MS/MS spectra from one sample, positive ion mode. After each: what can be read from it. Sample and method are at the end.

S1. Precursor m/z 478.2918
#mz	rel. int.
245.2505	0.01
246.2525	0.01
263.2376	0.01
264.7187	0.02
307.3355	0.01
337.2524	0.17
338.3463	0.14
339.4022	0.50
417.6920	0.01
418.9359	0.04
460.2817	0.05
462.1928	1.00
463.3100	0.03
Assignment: Best ion formula, uncertain: C23H45NO7P+. This scan alone may not settle the call. Some main peaks are unassigned, so the spectrum may be mixed. RT = 79.6 min CE 35.

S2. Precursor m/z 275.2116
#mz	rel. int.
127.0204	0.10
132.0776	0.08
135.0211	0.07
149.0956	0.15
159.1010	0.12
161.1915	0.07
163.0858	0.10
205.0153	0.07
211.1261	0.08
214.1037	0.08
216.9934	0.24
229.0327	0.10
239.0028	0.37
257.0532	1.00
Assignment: Best ion formula, uncertain: C17H27N2O+. Another ion of the same compound would help confirm this. Some main peaks are unassigned, so the spectrum may be mixed. RT = 80.4 min CE 35.

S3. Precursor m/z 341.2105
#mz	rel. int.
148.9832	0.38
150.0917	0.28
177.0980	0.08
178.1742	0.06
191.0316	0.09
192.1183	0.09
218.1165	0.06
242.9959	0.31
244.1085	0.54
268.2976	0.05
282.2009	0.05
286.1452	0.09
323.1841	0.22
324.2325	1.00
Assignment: Best ion formula, uncertain: C22H29O3+. Another ion of the same compound would help confirm this. Some main peaks are unassigned, so the spectrum may be mixed. RT = 79.0 min CE 35.

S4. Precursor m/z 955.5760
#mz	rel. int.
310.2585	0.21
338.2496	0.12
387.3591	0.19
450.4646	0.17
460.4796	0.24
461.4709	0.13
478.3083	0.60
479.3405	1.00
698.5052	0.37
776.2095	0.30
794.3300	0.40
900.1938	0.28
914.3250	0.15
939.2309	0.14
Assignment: Best ion formula, uncertain: C46H89N2O14P2+. Another ion of the same compound would help confirm this. RT = 79.7 min CE 35.

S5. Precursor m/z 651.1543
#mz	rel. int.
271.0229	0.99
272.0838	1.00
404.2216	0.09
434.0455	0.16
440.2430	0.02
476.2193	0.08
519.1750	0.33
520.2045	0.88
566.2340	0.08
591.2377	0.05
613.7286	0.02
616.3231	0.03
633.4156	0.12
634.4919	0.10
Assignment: Ion formula C29H31O17+; adduct and structure open. This scan alone may not settle the call. RT = 80.1 min CE 35.
Peaks: m/z 272.0838 C19H12O2+•

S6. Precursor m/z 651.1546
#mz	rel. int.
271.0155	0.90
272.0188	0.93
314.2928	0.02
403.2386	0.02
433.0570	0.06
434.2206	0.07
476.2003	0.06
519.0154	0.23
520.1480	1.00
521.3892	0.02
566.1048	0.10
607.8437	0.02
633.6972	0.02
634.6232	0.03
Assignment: Ion formula C29H31O17+; adduct and structure open. This scan alone may not settle the call. RT = 80.0 min CE 35.

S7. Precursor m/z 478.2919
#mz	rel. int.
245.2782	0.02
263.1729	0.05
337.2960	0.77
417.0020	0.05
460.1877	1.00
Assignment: Best ion formula, uncertain: C23H45NO7P+. This scan alone may not settle the call. Some main peaks are unassigned, so the spectrum may be mixed. RT = 79.8 min CE 35.

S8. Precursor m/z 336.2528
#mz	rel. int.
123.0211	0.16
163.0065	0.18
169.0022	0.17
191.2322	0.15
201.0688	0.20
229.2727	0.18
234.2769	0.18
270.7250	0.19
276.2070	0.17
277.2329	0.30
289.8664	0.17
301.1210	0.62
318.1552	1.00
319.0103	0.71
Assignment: Best ion formula, uncertain: C20H34NO3+. Some main peaks are unassigned, so the spectrum may be mixed. RT = 79.6 min CE 35.

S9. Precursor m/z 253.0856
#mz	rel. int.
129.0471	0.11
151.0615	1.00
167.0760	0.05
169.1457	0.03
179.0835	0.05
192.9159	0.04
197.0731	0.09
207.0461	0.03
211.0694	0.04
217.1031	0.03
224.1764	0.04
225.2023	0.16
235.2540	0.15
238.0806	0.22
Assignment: Best ion formula, uncertain: C16H13O3+. This scan alone may not settle the call. Some main peaks are unassigned, so the spectrum may be mixed. RT = 79.8 min CE 35.

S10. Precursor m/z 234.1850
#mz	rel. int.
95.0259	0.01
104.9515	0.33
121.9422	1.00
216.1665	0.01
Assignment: Best ion formula, uncertain: C15H24NO+. Some main peaks are unassigned, so the spectrum may be mixed. RT = 80.1 min CE 35.

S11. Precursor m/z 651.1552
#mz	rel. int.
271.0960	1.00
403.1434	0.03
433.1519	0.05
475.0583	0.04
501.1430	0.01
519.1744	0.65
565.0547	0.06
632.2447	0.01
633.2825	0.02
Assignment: Ion formula C29H31O17+; adduct and structure open. This scan alone may not settle the call. RT = 80.2 min CE 35.
Peaks: m/z 271.0960 C16H15O4+

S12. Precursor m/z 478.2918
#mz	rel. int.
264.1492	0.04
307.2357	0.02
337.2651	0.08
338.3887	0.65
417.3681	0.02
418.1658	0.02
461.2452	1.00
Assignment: Best ion formula, uncertain: C23H45NO7P+. This scan alone may not settle the call. Some main peaks are unassigned, so the spectrum may be mixed. RT = 79.8 min CE 35.

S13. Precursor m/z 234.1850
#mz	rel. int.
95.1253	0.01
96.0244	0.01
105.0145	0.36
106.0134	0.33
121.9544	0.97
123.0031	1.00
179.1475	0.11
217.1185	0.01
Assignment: Best ion formula, uncertain: C15H24NO+. Some main peaks are unassigned, so the spectrum may be mixed. RT = 80.2 min CE 35.

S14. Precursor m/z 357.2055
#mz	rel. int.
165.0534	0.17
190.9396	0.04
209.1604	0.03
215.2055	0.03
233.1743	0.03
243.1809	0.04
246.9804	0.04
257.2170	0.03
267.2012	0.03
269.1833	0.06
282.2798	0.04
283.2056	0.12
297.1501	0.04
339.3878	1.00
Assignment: Best ion formula, uncertain: C22H29O4+. Some main peaks are unassigned, so the spectrum may be mixed. RT = 79.1 min CE 35.

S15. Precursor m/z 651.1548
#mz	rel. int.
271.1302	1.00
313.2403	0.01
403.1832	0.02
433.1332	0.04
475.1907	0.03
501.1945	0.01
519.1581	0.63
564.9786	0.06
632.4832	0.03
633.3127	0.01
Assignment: Ion formula C29H31O17+; adduct and structure open. This scan alone may not settle the call. RT = 80.2 min CE 35.

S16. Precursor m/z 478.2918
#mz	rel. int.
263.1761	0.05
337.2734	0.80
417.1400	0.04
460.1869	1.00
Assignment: Best ion formula, uncertain: C23H45NO7P+. This scan alone may not settle the call. Some main peaks are unassigned, so the spectrum may be mixed. RT = 79.8 min CE 35.

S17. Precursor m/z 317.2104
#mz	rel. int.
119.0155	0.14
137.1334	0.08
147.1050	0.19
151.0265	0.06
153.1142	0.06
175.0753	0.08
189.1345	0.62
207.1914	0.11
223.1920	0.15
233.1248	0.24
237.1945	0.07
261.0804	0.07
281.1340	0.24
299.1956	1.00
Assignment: Best ion formula, uncertain: C20H29O3+. Some main peaks are unassigned, so the spectrum may be mixed. RT = 79.9 min CE 35.

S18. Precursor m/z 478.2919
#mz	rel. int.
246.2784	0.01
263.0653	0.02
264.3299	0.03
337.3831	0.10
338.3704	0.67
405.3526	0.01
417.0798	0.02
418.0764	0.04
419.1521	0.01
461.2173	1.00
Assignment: Best ion formula, uncertain: C23H45NO7P+. This scan alone may not settle the call. Some main peaks are unassigned, so the spectrum may be mixed. RT = 79.9 min CE 35.

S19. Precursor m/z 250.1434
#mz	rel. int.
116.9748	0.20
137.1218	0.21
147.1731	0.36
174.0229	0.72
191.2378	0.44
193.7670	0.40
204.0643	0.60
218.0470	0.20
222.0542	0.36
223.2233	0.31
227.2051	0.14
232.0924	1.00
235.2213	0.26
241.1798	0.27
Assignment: Best ion formula, uncertain: C14H20NO3+. Some main peaks are unassigned, so the spectrum may be mixed. RT = 79.1 min CE 35.

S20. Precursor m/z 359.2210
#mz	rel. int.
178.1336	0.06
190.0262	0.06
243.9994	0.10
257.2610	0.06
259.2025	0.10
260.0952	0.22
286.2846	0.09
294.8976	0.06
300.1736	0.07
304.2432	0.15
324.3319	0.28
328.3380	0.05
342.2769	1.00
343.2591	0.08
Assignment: Best ion formula, uncertain: C22H31O4+. This scan alone may not settle the call. Some main peaks are unassigned, so the spectrum may be mixed. RT = 79.0 min CE 35.

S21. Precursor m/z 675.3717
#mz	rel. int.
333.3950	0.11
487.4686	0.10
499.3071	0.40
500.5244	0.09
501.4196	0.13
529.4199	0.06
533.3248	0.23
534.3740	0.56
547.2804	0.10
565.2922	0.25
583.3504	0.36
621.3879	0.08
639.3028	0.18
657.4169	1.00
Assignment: Best ion formula, uncertain: C35H56NaO11+. Some main peaks are unassigned, so the spectrum may be mixed. RT = 80.1 min CE 35.

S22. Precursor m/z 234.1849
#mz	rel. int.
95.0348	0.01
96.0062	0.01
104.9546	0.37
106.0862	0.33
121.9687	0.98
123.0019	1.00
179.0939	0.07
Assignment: Best ion formula, uncertain: C15H24NO+. Some main peaks are unassigned, so the spectrum may be mixed. RT = 80.2 min CE 35.

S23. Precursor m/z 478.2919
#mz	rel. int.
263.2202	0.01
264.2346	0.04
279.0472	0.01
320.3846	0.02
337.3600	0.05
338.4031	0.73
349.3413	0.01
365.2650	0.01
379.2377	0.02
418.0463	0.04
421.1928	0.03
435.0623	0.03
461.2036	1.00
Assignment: Best ion formula, uncertain: C23H45NO7P+. This scan alone may not settle the call. Some main peaks are unassigned, so the spectrum may be mixed. RT = 79.9 min CE 35.

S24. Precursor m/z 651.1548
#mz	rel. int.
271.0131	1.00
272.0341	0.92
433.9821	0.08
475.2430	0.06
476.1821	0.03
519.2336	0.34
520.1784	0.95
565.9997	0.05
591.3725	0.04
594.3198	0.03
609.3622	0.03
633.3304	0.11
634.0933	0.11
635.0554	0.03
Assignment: Ion formula C29H31O17+; adduct and structure open. This scan alone may not settle the call. RT = 80.1 min CE 35.

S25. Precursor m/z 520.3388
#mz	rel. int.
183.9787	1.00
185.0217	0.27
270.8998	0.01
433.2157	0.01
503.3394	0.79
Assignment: Tentative formulas, best first: C26H51NO7P+, score 0.61. The first would be C26H50NO7P as [M+H]+. RT = 80.2 min CE 35.

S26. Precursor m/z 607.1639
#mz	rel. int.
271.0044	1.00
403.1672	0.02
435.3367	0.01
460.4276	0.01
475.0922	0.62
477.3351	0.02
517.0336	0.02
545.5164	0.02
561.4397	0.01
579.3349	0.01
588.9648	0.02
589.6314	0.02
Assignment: Tentative formulas, best first: C22H32N4O14P+, score 0.11. RT = 80.1 min CE 35.

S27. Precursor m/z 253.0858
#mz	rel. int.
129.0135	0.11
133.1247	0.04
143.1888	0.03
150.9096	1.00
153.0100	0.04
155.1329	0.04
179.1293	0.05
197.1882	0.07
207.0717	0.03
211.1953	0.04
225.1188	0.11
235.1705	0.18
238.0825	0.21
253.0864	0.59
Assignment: Best ion formula, uncertain: C16H13O3+. This scan alone may not settle the call. Some main peaks are unassigned, so the spectrum may be mixed. RT = 79.8 min CE 35.

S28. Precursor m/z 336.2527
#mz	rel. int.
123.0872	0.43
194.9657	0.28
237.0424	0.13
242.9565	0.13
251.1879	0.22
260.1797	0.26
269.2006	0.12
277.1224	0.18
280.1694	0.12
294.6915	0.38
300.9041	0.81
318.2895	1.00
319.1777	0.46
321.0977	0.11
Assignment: Best ion formula, uncertain: C20H34NO3+. Some main peaks are unassigned, so the spectrum may be mixed. RT = 79.7 min CE 35.

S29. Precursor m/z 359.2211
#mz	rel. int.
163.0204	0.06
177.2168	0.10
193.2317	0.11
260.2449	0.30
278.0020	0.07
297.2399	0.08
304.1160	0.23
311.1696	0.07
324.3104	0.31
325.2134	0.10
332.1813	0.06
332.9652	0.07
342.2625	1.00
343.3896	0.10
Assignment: Best ion formula, uncertain: C22H31O4+. This scan alone may not settle the call. Some main peaks are unassigned, so the spectrum may be mixed. RT = 79.0 min CE 35.

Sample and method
Listed for the study as a whole: Petroselinum crispum, blank sample
Acquired on: LTQ-FT (Thermo Fisher Scientific)
This injection: tissue: shoot; cultivar: Paramount; treatment: greenhouse grown; organism: Petroselinum crispum
Data set: LC-MS analysis of parsley
